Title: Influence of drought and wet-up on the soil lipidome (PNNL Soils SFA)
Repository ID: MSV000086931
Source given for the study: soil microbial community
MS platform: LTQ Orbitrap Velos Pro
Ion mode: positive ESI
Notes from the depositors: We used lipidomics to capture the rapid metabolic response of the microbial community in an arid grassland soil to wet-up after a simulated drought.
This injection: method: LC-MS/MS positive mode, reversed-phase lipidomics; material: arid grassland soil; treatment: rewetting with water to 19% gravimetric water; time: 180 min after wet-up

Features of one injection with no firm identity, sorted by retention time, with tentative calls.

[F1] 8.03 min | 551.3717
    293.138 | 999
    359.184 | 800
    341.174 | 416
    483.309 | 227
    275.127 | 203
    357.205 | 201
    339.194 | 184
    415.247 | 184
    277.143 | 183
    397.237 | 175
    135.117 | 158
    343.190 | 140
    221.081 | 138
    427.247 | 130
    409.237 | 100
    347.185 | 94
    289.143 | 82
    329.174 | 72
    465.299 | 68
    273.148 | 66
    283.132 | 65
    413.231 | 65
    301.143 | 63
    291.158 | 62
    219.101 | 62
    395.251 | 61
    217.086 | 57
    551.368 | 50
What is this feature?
Best ion formula, uncertain: C35H51O5+. Likely class: Prenol lipids. Estimated probability 0.76.
Fragment ions: m/z 551.368 C35H51O5+ (precursor); m/z 483.309 C30H43O5+ loss of C5H8; m/z 465.299 C30H41O4+ loss of C5H10O; m/z 427.247 C26H35O5+ loss of C9H16; m/z 415.247 C25H35O5+ loss of C10H16; m/z 413.231 C25H33O5+ loss of C10H18; m/z 409.237 C26H33O4+ loss of C9H18O; m/z 397.237 C25H33O4+ loss of C10H18O; m/z 359.184 C21H27O5+ loss of C14H24; m/z 357.205 C22H29O4+ loss of C13H22O; m/z 347.185 C20H27O5+; m/z 343.190 C21H27O4+; m/z 341.174 C21H25O4+; m/z 339.194 C22H27O3+; m/z 329.174 C20H25O4+; m/z 301.143 C18H21O4+; m/z 293.138 C16H21O5+; m/z 291.158 C17H23O4+; m/z 289.143 C17H21O4+; m/z 283.132 C18H19O3+; m/z 277.143 C16H21O4+; m/z 275.127 C16H19O4+; m/z 273.148 C17H21O3+; m/z 221.081 C12H13O4+; m/z 219.101 C13H15O3+; m/z 217.086 C13H13O3+; m/z 135.117 C10H15+

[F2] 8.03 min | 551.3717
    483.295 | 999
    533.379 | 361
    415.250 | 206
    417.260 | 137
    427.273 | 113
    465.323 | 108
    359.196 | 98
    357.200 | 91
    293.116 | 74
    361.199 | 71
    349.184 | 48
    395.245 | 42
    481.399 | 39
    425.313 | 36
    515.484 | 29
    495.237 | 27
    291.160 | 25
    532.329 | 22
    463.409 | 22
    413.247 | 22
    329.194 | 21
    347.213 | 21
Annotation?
Best ion formula, uncertain: C35H51O5+. A better scan would help confirm this. Much of the strong signal is not assigned to this ion.

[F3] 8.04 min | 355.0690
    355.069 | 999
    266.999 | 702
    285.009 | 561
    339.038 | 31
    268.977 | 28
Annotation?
Likely siloxane background ion. Estimated probability 0.95.

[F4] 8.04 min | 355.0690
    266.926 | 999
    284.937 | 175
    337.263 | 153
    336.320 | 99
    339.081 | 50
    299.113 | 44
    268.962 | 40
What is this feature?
Likely siloxane background ion. A better scan would help confirm this. Estimated probability 0.93.

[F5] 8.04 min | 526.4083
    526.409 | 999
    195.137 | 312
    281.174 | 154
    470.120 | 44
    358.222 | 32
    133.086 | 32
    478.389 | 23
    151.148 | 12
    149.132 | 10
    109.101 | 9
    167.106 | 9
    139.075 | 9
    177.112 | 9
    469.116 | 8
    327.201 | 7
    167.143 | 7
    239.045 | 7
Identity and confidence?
Best ion formula, uncertain: C30H56NO6+. Estimated probability 0.66.
Fragment ions: m/z 526.409 C30H56NO6+ (precursor); m/z 478.389 C29H52NO4+ loss of CH4O2; m/z 358.222 C18H32NO6+ loss of C12H24; m/z 281.174 C16H25O4+; m/z 195.137 C12H19O2+

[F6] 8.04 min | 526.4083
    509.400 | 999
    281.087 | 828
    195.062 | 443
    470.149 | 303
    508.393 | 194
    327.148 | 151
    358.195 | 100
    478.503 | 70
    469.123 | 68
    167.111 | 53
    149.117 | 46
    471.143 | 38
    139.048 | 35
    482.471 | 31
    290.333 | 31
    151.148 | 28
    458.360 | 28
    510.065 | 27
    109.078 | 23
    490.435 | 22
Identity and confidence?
The ion is C30H56NO6+. A better scan would help confirm this. Much of the strong signal is not assigned to this ion.

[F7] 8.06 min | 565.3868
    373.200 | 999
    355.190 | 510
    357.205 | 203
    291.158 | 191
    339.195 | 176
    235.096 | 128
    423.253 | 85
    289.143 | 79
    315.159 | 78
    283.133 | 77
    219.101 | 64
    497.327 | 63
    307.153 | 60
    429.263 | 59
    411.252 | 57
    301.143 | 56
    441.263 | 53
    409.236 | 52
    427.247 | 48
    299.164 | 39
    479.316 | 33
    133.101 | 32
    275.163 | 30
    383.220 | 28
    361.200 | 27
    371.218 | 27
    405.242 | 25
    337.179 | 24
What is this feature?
Best ion formula, uncertain: C36H53O5+. Likely class: Prenol lipids. Estimated probability 0.88.
Fragment ions: m/z 441.263 C27H37O5+ loss of C9H16; m/z 429.263 C26H37O5+ loss of C10H16; m/z 427.247 C26H35O5+ loss of C10H18; m/z 423.253 C27H35O4+ loss of C9H18O; m/z 411.252 C26H35O4+ loss of C10H18O; m/z 409.236 C26H33O4+ loss of C10H20O; m/z 373.200 C22H29O5+ loss of C14H24; m/z 357.205 C22H29O4+; m/z 355.190 C22H27O4+; m/z 339.195 C22H27O3+; m/z 315.159 C19H23O4+; m/z 307.153 C17H23O5+; m/z 301.143 C18H21O4+; m/z 291.158 C17H23O4+; m/z 289.143 C17H21O4+; m/z 283.133 C18H19O3+; m/z 235.096 C13H15O4+; m/z 219.101 C13H15O3+

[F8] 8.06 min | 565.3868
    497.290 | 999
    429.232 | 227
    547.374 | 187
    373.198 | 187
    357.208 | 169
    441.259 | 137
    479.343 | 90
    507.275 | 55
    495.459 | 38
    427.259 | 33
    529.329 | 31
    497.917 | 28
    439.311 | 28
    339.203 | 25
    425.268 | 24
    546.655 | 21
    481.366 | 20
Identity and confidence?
Best ion formula, uncertain: C36H53O5+. A better scan would help confirm this. Much of the strong signal is not assigned to this ion.

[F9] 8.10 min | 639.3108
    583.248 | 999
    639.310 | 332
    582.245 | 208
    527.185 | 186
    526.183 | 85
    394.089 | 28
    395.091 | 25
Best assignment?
Precursor loses C4H8 to 583.248. Formula candidates: C31H47N2O12+ 0.13.

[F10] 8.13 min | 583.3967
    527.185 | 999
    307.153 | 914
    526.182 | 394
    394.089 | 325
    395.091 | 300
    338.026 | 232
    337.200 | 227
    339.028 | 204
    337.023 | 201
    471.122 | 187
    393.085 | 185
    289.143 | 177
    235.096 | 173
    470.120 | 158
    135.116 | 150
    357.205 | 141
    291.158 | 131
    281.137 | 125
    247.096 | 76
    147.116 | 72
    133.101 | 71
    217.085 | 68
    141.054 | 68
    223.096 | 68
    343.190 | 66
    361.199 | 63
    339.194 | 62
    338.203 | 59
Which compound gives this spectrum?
Likely formula C36H54O6 ([M+H]+, ion C36H55O6+).

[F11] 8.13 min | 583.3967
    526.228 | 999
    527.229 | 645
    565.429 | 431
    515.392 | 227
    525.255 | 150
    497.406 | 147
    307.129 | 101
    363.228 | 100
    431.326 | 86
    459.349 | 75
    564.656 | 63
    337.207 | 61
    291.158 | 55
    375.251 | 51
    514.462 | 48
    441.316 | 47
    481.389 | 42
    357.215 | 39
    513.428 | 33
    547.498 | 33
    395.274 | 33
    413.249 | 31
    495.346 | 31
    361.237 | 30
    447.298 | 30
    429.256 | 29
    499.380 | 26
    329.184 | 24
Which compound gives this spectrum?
Best ion formula, uncertain: C36H55O6+. A better scan would help confirm this. Much of the strong signal is not assigned to this ion.

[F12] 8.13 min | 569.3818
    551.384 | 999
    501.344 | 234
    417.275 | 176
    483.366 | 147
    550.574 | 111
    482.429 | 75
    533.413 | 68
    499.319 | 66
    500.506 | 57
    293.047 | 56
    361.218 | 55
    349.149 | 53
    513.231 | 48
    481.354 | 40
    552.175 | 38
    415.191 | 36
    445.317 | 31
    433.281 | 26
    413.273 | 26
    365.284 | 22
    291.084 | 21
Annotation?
The ion is C35H53O6+. A better scan would help confirm this. Much of the strong signal is not assigned to this ion.

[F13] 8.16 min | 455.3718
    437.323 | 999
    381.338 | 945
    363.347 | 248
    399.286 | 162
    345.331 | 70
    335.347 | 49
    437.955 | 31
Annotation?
Best ion formula, uncertain: C27H51O5+. A better scan would help confirm this.

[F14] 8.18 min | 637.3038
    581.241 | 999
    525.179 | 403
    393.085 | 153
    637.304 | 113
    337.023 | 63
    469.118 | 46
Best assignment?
Precursor loses C4H8 to 581.241. Formula candidates: C29H49O15+ 0.88. The first would be C29H48O15 as [M+H]+. Under C29H49O15+: main product ions: 581.241 C25H41O15+, 525.179 C21H33O15+, 469.118 C17H25O15+, 393.085 C11H21O15+, 337.023 C7H13O15+.

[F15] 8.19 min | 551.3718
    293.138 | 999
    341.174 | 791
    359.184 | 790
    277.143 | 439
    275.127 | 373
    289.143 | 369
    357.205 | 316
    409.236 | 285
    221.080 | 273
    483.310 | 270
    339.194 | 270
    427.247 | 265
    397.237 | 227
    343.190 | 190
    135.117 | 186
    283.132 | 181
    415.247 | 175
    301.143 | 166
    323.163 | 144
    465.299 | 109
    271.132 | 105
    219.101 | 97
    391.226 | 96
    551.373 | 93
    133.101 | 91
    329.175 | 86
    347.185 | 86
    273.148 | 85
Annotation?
Best ion formula, uncertain: C35H51O5+. Likely class: Prenol lipids. Estimated probability 0.76.
Fragment ions: m/z 551.373 C35H51O5+ (precursor); m/z 483.310 C30H43O5+ loss of C5H8; m/z 465.299 C30H41O4+ loss of C5H10O; m/z 427.247 C26H35O5+ loss of C9H16; m/z 415.247 C25H35O5+ loss of C10H16; m/z 409.236 C26H33O4+ loss of C9H18O; m/z 397.237 C25H33O4+ loss of C10H18O; m/z 391.226 C26H31O3+ loss of C9H20O2; m/z 359.184 C21H27O5+ loss of C14H24; m/z 357.205 C22H29O4+ loss of C13H22O; m/z 347.185 C20H27O5+; m/z 343.190 C21H27O4+; m/z 341.174 C21H25O4+; m/z 339.194 C22H27O3+; m/z 329.175 C20H25O4+; m/z 323.163 C21H23O3+; m/z 301.143 C18H21O4+; m/z 293.138 C16H21O5+; m/z 289.143 C17H21O4+; m/z 283.132 C18H19O3+; m/z 277.143 C16H21O4+; m/z 275.127 C16H19O4+; m/z 273.148 C17H21O3+; m/z 271.132 C17H19O3+; m/z 221.080 C12H13O4+; m/z 219.101 C13H15O3+; m/z 135.117 C10H15+; m/z 133.101 C10H13+

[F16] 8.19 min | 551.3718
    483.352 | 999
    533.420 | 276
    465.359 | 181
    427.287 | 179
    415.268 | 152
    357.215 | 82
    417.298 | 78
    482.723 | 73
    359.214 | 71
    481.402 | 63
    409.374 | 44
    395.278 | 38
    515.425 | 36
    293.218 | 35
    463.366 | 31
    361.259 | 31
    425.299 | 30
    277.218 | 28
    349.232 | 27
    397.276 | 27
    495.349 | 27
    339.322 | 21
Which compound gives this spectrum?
Best ion formula, uncertain: C35H51O5+. A better scan would help confirm this.

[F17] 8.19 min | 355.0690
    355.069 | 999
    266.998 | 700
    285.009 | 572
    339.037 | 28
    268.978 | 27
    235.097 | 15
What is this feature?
Likely siloxane background ion. Estimated probability 0.95.

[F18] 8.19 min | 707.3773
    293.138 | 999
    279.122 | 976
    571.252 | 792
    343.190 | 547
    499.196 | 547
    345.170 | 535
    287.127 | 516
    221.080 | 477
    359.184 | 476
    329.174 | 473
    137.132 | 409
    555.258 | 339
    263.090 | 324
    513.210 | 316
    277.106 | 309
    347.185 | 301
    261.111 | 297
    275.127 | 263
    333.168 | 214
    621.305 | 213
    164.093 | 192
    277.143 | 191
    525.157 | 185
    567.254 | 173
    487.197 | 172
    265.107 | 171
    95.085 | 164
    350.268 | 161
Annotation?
Formula candidates: C41H55O10+ 0.84. The first would be C41H54O10 as [M+H]+. Under C41H55O10+: peaks explained: 621.305 C36H45O9+, 571.252 C31H39O10+, 555.258 C31H39O9+, 513.210 C28H33O9+, 499.196 C27H31O9+, 359.184 C21H27O5+, 347.185 C20H27O5+, 345.170 C20H25O5+, 343.190 C21H27O4+, 333.168 C19H25O5+, 329.174 C20H25O4+, 293.138 C16H21O5+, 287.127 C17H19O4+, 279.122 C15H19O5+, 277.143 C16H21O4+, 277.106 C15H17O5+, 275.127 C16H19O4+, 265.107 C14H17O5+, 263.090 C14H15O5+, 261.111 C15H17O4+, 221.080 C12H13O4+, 137.132 C10H17+, 95.085 C7H11+.

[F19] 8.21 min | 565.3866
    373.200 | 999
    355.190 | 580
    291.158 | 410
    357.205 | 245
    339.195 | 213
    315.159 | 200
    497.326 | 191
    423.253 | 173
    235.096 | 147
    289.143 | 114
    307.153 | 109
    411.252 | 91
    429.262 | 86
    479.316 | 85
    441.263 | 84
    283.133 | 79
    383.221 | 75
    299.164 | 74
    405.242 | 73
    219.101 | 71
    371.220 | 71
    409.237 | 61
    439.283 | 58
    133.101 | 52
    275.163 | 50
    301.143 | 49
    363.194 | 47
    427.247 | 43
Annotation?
Best ion formula, uncertain: C36H53O5+. Likely class: Prenol lipids. Estimated probability 0.88.
Fragment ions: m/z 497.326 C31H45O5+ loss of C5H8; m/z 441.263 C27H37O5+ loss of C9H16; m/z 439.283 C28H39O4+ loss of C8H14O; m/z 429.262 C26H37O5+ loss of C10H16; m/z 427.247 C26H35O5+ loss of C10H18; m/z 423.253 C27H35O4+ loss of C9H18O; m/z 411.252 C26H35O4+ loss of C10H18O; m/z 409.237 C26H33O4+ loss of C10H20O; m/z 405.242 C27H33O3+ loss of C9H20O2; m/z 383.221 C24H31O4+ loss of C12H22O; m/z 373.200 C22H29O5+ loss of C14H24; m/z 371.220 C23H31O4+ loss of C13H22O; m/z 363.194 C24H27O3+; m/z 357.205 C22H29O4+; m/z 355.190 C22H27O4+; m/z 339.195 C22H27O3+; m/z 315.159 C19H23O4+; m/z 307.153 C17H23O5+; m/z 301.143 C18H21O4+; m/z 299.164 C19H23O3+; m/z 291.158 C17H23O4+; m/z 289.143 C17H21O4+; m/z 283.133 C18H19O3+; m/z 275.163 C17H23O3+; m/z 235.096 C13H15O4+; m/z 219.101 C13H15O3+; m/z 133.101 C10H13+
